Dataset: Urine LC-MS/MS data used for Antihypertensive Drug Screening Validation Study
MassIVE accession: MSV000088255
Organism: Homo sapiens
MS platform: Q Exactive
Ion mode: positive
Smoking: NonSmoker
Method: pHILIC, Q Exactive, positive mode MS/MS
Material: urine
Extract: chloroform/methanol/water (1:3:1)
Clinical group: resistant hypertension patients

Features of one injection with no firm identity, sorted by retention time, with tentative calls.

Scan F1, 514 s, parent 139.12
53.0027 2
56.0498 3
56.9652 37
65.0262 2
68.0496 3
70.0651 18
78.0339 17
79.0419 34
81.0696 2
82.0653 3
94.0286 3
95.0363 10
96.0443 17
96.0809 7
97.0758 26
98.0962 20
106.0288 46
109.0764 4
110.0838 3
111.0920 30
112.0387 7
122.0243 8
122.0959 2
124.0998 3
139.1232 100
No confident formula. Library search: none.

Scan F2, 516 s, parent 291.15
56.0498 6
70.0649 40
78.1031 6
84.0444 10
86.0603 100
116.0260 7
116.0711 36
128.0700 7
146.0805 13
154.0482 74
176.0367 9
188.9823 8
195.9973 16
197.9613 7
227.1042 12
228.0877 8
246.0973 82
Low-mass fragments fit 116.0711 C5H10NO2+, 86.0603 C4H8NO+, 84.0444 C4H6NO+, 70.0649 C4H8N+, 56.0498 C3H6N+. Often a marker: 70.0649 (proline immonium); isomers are possible. No confident formula. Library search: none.

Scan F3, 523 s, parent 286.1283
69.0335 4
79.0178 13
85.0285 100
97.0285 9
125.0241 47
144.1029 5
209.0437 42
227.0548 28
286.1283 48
Low-mass fragments fit 97.0285 C5H5O2+, 85.0285 C4H5O2+, 79.0178 C5H3O+. No confident formula. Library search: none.

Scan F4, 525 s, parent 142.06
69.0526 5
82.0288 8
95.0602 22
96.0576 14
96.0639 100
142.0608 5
Low-mass fragments fit 95.0602 C5H7N2+, 82.0288 C4H4NO+. No confident formula. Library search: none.

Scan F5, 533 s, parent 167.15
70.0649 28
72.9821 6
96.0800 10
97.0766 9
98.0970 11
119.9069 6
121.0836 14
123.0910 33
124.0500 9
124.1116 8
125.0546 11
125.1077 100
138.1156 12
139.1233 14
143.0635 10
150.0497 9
No confident formula. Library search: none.

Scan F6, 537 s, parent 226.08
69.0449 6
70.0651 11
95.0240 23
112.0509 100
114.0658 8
Low-mass fragments fit 114.0658 C4H8N3O+, 112.0509 C4H6N3O+, 70.0651 C4H8N+, 69.0449 C3H5N2+. No confident formula. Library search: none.

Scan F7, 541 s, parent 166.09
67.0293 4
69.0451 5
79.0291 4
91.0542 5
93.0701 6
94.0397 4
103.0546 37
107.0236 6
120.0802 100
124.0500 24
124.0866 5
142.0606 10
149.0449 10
No confident formula. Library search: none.

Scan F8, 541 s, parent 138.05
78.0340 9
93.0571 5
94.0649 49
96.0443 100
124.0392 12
No confident formula. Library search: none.

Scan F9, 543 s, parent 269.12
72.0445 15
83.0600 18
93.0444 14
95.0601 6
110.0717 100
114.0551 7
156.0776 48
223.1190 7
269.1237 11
Low-mass fragments fit 110.0717 C5H8N3+, 95.0601 C5H7N2+, 83.0600 C4H7N2+. Often a marker: 110.0717 (histidine immonium); isomers are possible. No confident formula. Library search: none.

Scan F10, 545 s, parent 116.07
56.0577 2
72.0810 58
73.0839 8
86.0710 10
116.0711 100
Low-mass fragments fit 86.0710 C3H8N3+, 72.0810 C4H10N+. No confident formula. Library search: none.

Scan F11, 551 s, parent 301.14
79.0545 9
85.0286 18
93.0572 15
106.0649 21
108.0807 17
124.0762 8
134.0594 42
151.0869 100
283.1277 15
Low-mass fragments fit 151.0869 C8H11N2O+, 124.0762 C7H10NO+, 108.0807 C7H10N+, 106.0649 C7H8N+, 85.0286 C4H5O2+, 79.0545 C6H7+. No confident formula. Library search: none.

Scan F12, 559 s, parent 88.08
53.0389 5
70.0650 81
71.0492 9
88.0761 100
No confident formula. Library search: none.

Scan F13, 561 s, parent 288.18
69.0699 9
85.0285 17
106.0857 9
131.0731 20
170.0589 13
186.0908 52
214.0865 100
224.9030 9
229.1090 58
Low-mass fragments fit 85.0285 C4H5O2+, 69.0699 C5H9+. No confident formula. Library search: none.

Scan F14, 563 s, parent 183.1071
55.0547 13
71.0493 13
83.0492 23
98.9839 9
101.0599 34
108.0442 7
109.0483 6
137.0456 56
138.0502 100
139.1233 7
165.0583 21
Ion formula C7H12N5O+; adduct and structure open. What was isolated is the M+1 isotope of that ion.

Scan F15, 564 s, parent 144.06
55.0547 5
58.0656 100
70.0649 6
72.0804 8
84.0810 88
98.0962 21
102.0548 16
Low-mass fragments fit 84.0810 C5H10N+, 70.0649 C4H8N+, 58.0656 C3H8N+. Often a marker: 84.0810 (lysine or pipecolate immonium); isomers are possible. No confident formula. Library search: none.

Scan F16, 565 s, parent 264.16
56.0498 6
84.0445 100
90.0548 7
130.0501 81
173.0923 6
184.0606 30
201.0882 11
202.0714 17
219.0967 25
Low-mass fragments fit 130.0501 C5H8NO3+, 90.0548 C3H8NO2+, 84.0445 C4H6NO+, 56.0498 C3H6N+. Often a marker: 84.0445 (glutamate or glutamine fragment); isomers are possible. No confident formula. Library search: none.

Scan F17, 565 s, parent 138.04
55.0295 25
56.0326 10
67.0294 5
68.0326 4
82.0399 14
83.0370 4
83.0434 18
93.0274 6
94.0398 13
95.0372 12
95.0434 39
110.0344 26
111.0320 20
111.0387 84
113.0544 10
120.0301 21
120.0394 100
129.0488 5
Low-mass fragments fit 110.0344 C4H4N3O+, 94.0398 C4H4N3+, 82.0399 C3H4N3+, 67.0294 C3H3N2+, 55.0295 C2H3N2+. No confident formula. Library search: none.

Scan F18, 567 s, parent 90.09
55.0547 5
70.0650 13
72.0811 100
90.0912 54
Low-mass fragments fit 72.0811 C4H10N+. No confident formula. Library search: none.

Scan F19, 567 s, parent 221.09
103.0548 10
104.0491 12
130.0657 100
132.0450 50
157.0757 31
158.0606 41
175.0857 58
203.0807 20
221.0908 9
Low-mass fragments fit 157.0757 C10H9N2+, 104.0491 C7H6N+. No confident formula. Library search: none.
